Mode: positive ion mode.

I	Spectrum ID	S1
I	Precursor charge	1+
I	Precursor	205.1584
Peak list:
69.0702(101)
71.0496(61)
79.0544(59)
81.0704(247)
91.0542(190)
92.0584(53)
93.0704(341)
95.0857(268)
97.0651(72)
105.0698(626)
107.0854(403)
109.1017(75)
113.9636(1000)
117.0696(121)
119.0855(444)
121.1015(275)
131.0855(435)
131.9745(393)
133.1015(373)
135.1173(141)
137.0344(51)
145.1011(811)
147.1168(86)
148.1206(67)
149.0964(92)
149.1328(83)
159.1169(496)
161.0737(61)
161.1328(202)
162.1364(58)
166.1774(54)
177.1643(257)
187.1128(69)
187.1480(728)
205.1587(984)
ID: Ion formula C14H21O+; adduct and structure open. (p = 1.00). Observed at 4.7 min.
Fragment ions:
- 69.0702 = C5H9+
- 71.0496 = C4H7O+
- 79.0544 = C6H7+
- 81.0704 = C6H9+
- 91.0542 = C7H7+
- 93.0704 = C7H9+
- 95.0857 = C7H11+
- 97.0651 = C6H9O+
- 105.0698 = C8H9+
- 107.0854 = C8H11+ (loss of C6H10O)
- 109.1017 = C8H13+ (loss of C6H8O)
- 117.0696 = C9H9+ (loss of C5H12O)
- 119.0855 = C9H11+ (loss of C5H10O)
- 121.1015 = C9H13+ (loss of C5H8O)
- 131.0855 = C10H11+ (loss of C4H10O)
- 133.1015 = C10H13+ (loss of C4H8O)
- 135.1173 = C10H15+ (loss of C4H6O)
- 145.1011 = C11H13+ (loss of C3H8O)
- 147.1168 = C11H15+ (loss of C3H6O)
- 149.0964 = C10H13O+ (loss of C4H8)
- 149.1328 = C11H17+ (loss of C3H4O)
- 159.1169 = C12H15+ (loss of C2H6O)
- 161.1328 = C12H17+ (loss of C2H4O)
- 177.1643 = C13H21+ (loss of CO)
- 187.1480 = C14H19+ (loss of H2O)
- 205.1587 = C14H21O+ (precursor)

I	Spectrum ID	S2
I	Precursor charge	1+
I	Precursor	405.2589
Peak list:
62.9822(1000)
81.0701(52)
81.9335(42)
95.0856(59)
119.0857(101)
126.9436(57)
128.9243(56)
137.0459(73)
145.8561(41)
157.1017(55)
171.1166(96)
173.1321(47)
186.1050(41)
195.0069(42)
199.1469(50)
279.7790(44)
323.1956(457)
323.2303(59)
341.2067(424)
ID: Tentative composition C22H38NaO5+. A better scan would help confirm this. Observed at 4.8 min.

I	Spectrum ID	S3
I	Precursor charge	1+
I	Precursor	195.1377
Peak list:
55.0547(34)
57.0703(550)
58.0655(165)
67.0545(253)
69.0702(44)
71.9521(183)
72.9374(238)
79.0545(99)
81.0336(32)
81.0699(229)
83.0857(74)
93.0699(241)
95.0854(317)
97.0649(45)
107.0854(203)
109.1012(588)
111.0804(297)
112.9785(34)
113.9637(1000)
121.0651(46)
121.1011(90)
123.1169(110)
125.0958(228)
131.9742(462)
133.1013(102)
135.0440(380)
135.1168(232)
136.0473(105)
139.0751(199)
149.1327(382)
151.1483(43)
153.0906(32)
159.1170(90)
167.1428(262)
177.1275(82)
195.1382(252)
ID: C12H19O2+; most likely C12H18O2 as [M+H]+. No structure assigned. (p = 0.73). Observed at 4.8 min.
Fragment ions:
- 57.0703 = C4H9+
- 67.0545 = C5H7+
- 69.0702 = C5H9+
- 79.0545 = C6H7+
- 81.0699 = C6H9+
- 83.0857 = C6H11+
- 93.0699 = C7H9+
- 95.0854 = C7H11+
- 97.0649 = C6H9O+ (loss of C6H10O)
- 107.0854 = C8H11+ (loss of C4H8O2)
- 109.1012 = C8H13+ (loss of C4H6O2)
- 111.0804 = C7H11O+ (loss of C5H8O)
- 121.0651 = C8H9O+ (loss of C4H10O)
- 121.1011 = C9H13+ (loss of C3H6O2)
- 123.1169 = C9H15+ (loss of C3H4O2)
- 125.0958 = C8H13O+ (loss of C4H6O)
- 133.1013 = C10H13+ (loss of C2H6O2)
- 135.1168 = C10H15+ (loss of C2H4O2)
- 139.0751 = C8H11O2+ (loss of C4H8)
- 149.1327 = C11H17+ (loss of CH2O2)
- 151.1483 = C11H19+ (loss of CO2)
- 159.1170 = C12H15+ (loss of 2 H2O)
- 167.1428 = C11H19O+ (loss of CO)
- 177.1275 = C12H17O+ (loss of H2O)
- 195.1382 = C12H19O2+ (precursor)

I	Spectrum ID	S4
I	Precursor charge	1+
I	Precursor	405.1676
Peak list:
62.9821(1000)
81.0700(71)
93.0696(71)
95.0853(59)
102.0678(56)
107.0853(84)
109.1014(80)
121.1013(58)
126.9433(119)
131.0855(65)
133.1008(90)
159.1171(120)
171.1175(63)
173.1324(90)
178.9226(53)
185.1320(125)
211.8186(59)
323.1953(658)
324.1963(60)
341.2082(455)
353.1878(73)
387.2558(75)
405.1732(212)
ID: Small ions: 173.1324 C13H17+, 171.1175 C13H15+, 159.1171 C12H15+, 133.1008 C10H13+, 131.0855 C10H11+, 121.1013 C9H13+, 109.1014 C8H13+, 107.0853 C8H11+, 95.0853 C7H11+, 93.0696 C7H9+, 81.0700 C6H9+. Observed at 4.8 min.

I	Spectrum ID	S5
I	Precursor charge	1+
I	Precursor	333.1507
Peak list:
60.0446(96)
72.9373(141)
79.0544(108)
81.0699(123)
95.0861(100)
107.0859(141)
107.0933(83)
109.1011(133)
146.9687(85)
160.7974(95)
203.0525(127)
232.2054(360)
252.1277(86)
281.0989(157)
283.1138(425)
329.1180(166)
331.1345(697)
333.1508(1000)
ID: Small ions: 109.1011 C8H13+, 107.0859 C8H11+, 95.0861 C7H11+, 81.0699 C6H9+, 79.0544 C6H7+, 60.0446 C2H6NO+. Observed at 4.8 min.

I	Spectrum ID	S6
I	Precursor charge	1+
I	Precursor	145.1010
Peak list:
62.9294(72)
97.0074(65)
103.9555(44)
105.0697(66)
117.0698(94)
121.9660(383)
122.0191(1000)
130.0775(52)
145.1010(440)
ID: Ion formula C11H13+; adduct and structure open. A better scan would help confirm this. Much of the strong signal is not assigned to this ion. Observed at 4.8 min.

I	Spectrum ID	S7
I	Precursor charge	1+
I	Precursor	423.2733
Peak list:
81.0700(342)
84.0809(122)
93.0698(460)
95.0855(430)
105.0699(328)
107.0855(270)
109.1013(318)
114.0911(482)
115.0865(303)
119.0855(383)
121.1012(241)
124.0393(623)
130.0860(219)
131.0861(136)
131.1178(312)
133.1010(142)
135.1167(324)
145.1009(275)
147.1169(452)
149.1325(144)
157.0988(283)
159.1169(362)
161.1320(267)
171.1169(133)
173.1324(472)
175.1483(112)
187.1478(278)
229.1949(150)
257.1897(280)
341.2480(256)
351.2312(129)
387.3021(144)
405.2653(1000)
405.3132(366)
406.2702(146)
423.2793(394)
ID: Small ions: 173.1324 C13H17+, 171.1169 C13H15+, 161.1320 C12H17+, 159.1169 C12H15+, 149.1325 C11H17+, 147.1169 C11H15+, 145.1009 C11H13+, 135.1167 C10H15+, 133.1010 C10H13+, 131.1178 C6H15N2O+, 131.0861 C10H11+, 130.0860 C6H12NO2+, 124.0393 C6H6NO2+, 121.1012 C9H13+, 119.0855 C9H11+, 115.0865 C5H11N2O+, 114.0911 C6H12NO+, 109.1013 C8H13+, 107.0855 C8H11+, 105.0699 C8H9+, 95.0855 C7H11+, 93.0698 C7H9+, 84.0809 C5H10N+, 81.0700 C6H9+. Tentative formulas, best first: C25H35N4O2+ (score 0.09, explains 91%). Observed at 4.9 min.

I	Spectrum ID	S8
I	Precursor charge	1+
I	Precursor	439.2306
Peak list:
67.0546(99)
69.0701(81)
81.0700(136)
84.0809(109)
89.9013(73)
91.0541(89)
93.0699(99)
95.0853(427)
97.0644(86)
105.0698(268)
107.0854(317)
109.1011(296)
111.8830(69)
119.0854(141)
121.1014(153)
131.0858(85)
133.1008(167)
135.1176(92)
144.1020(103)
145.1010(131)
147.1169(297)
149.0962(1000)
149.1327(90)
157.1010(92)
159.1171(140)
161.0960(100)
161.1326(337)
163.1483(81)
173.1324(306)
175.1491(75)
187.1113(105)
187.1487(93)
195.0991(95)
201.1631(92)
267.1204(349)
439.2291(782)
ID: Small ions: 173.1324 C13H17+, 163.1483 C12H19+, 161.1326 C12H17+, 159.1171 C12H15+, 157.1010 C12H13+, 149.1327 C11H17+, 149.0962 C10H13O+, 147.1169 C11H15+, 145.1010 C11H13+, 144.1020 C7H14NO2+, 133.1008 C10H13+, 131.0858 C10H11+, 121.1014 C9H13+, 119.0854 C9H11+, 109.1011 C8H13+, 107.0854 C8H11+, 105.0698 C8H9+, 95.0853 C7H11+, 93.0699 C7H9+, 91.0541 C7H7+, 84.0809 C5H10N+, 81.0700 C6H9+, 69.0701 C5H9+, 67.0546 C5H7+. Observed at 4.9 min.

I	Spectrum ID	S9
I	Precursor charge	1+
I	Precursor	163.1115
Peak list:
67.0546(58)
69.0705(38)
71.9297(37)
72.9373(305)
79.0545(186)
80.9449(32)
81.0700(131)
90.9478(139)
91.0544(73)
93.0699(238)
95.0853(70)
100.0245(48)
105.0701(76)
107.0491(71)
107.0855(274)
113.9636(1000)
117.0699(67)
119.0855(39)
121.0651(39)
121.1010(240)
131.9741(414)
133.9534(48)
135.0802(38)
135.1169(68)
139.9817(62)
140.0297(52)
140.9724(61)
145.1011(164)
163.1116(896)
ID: Tentative composition C11H15O+. Observed at 4.9 min.

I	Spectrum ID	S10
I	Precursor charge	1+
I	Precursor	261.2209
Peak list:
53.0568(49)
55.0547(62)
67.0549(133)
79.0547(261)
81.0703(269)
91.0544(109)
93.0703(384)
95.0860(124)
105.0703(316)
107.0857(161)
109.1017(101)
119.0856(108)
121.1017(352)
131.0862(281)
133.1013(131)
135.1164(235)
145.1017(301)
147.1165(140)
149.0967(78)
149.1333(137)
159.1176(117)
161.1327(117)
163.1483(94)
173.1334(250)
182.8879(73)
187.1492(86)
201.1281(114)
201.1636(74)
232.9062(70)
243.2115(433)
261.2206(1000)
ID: A weak lead: FA 18:3, C18H30O2, [M+H-H2O]+. (p = 0.53). Observed at 4.9 min.
Fragment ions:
- 55.0547 = C4H7+
- 67.0549 = C5H7+
- 79.0547 = C6H7+
- 81.0703 = C6H9+
- 91.0544 = C7H7+
- 93.0703 = C7H9+
- 95.0860 = C7H11+
- 105.0703 = C8H9+
- 107.0857 = C8H11+
- 109.1017 = C8H13+
- 119.0856 = C9H11+
- 121.1017 = C9H13+
- 131.0862 = C10H11+
- 133.1013 = C10H13+
- 135.1164 = C10H15+
- 145.1017 = C11H13+
- 147.1165 = C11H15+
- 149.0967 = C10H13O+
- 149.1333 = C11H17+
- 159.1176 = C12H15+
- 161.1327 = C12H17+
- 163.1483 = C12H19+ (loss of C6H10O)
- 201.1636 = C15H21+ (loss of C3H8O)
- 243.2115 = C18H27+ (loss of H2O)
- 261.2206 = C18H29O+ (precursor)

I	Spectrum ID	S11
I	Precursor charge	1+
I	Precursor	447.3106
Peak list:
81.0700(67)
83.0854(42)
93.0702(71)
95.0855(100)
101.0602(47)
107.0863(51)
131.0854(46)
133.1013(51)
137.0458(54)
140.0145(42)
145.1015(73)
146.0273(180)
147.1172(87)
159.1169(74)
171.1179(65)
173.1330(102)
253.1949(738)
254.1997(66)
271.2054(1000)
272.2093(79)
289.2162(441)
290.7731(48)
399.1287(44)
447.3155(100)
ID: C27H43O5+; most likely C27H42O5 as [M+H]+. No structure assigned. Likely class: Steroids and steroid derivatives. (p = 0.86). Observed at 4.9 min.
Fragment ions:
- 81.0700 = C6H9+
- 83.0854 = C6H11+
- 93.0702 = C7H9+
- 95.0855 = C7H11+
- 101.0602 = C5H9O2+
- 107.0863 = C8H11+
- 131.0854 = C10H11+
- 133.1013 = C10H13+
- 145.1015 = C11H13+
- 147.1172 = C11H15+
- 159.1169 = C12H15+
- 173.1330 = C13H17+
- 253.1949 = C19H25+
- 271.2054 = C19H27O+
- 289.2162 = C19H29O2+
- 447.3155 = C27H43O5+ (precursor)

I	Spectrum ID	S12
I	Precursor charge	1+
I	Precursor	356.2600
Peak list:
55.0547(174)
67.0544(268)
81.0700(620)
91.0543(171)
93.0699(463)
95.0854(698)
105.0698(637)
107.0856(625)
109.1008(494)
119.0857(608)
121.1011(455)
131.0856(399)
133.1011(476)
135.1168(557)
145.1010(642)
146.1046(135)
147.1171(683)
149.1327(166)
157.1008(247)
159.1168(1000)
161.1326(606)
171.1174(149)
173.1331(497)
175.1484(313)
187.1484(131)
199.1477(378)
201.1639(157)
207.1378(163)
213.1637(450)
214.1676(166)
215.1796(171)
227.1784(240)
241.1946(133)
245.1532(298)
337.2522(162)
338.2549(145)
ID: Small ions: 173.1331 C13H17+, 171.1174 C13H15+, 161.1326 C12H17+, 159.1168 C12H15+, 149.1327 C11H17+, 147.1171 C11H15+, 145.1010 C11H13+, 135.1168 C10H15+, 133.1011 C10H13+, 131.0856 C10H11+, 121.1011 C9H13+, 119.0857 C9H11+, 109.1008 C8H13+, 107.0856 C8H11+, 105.0698 C8H9+, 95.0854 C7H11+, 93.0699 C7H9+, 91.0543 C7H7+, 81.0700 C6H9+, 67.0544 C5H7+, 55.0547 C4H7+. Commonly read as 91.0543 (benzyl or tropylium), though other structures fit. Tentative formulas, best first: C20H38NO2S+ (score 0.10, explains 87%). Observed at 4.9 min.

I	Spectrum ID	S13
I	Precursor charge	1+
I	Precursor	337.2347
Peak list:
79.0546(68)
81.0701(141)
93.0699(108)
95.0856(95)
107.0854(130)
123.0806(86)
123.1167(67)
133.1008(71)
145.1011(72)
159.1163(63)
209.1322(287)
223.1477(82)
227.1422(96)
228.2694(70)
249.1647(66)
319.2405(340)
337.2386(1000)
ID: Small ions: 133.1008 C10H13+, 123.1167 C9H15+, 123.0806 C8H11O+, 107.0854 C8H11+, 95.0856 C7H11+, 93.0699 C7H9+, 81.0701 C6H9+, 79.0546 C6H7+. Observed at 4.9 min.

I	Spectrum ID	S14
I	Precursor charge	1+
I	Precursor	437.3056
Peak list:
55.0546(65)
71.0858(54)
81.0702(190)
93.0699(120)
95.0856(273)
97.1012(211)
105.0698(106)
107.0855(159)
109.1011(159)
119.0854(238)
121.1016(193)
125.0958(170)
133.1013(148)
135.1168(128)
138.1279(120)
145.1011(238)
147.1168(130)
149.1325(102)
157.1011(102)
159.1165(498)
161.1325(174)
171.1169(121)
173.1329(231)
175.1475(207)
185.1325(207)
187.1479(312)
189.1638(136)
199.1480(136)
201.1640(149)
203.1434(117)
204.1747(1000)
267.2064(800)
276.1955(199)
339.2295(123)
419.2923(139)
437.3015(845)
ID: Small ions: 173.1329 C13H17+, 171.1169 C13H15+, 161.1325 C12H17+, 159.1165 C12H15+, 157.1011 C12H13+, 149.1325 C11H17+, 147.1168 C11H15+, 145.1011 C11H13+, 138.1279 C9H16N+, 135.1168 C10H15+, 133.1013 C10H13+, 125.0958 C8H13O+, 121.1016 C9H13+, 119.0854 C9H11+, 109.1011 C8H13+, 107.0855 C8H11+, 105.0698 C8H9+, 97.1012 C7H13+, 95.0856 C7H11+, 93.0699 C7H9+, 81.0702 C6H9+, 71.0858 C5H11+, 55.0546 C4H7+. Observed at 4.9 min.

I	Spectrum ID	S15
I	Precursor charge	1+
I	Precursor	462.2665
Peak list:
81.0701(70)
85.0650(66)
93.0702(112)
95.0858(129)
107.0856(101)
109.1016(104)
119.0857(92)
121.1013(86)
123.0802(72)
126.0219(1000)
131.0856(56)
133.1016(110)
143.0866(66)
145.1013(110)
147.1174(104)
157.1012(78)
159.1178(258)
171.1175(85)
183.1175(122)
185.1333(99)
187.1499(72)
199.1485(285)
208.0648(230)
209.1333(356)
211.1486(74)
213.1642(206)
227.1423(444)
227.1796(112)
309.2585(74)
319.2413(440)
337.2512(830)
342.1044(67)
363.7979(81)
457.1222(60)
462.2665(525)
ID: Tentative composition C26H40NO4S+. (p = 0.64). Observed at 4.9 min.
Fragment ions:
- 81.0701 = C6H9+
- 85.0650 = C5H9O+
- 93.0702 = C7H9+
- 95.0858 = C7H11+
- 107.0856 = C8H11+
- 109.1016 = C8H13+
- 119.0857 = C9H11+
- 121.1013 = C9H13+
- 123.0802 = C8H11O+
- 126.0219 = C2H8NO3S+
- 131.0856 = C10H11+
- 133.1016 = C10H13+
- 145.1013 = C11H13+
- 147.1174 = C11H15+
- 157.1012 = C12H13+
- 171.1175 = C13H15+
- 183.1175 = C14H15+
- 185.1333 = C14H17+
- 199.1485 = C15H19+
- 209.1333 = C16H17+
- 211.1486 = C16H19+
- 213.1642 = C16H21+
- 227.1423 = C16H19O+
- 227.1796 = C17H23+
- 309.2585 = C23H33+
- 319.2413 = C24H31+
- 337.2512 = C24H33O+
- 462.2665 = C26H40NO4S+ (precursor)

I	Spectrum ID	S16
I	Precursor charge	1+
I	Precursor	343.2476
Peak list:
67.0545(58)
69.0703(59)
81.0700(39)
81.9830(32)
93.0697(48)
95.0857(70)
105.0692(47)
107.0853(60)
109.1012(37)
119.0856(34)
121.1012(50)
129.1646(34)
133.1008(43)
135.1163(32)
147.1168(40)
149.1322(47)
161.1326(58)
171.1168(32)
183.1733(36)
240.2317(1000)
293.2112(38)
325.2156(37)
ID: Ion formula C19H35O5+; adduct and structure open. A better scan would help confirm this. Observed at 4.9 min.

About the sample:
Organism: Mus musculus
Acquired on: Q Exactive
Study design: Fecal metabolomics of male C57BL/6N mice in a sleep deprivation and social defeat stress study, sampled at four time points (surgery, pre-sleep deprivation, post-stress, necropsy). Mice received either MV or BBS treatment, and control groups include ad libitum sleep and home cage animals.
Treatment: MV
Strain: C57BL/6N
Material: stool
Latitude and longitude as deposited: 42.06 N, 87.67 W
Extract: methanol-water (1:1)
Method: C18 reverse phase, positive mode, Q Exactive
Time: post stress
Sleep: sleep deprivation
Title: ONR Primary - Stool
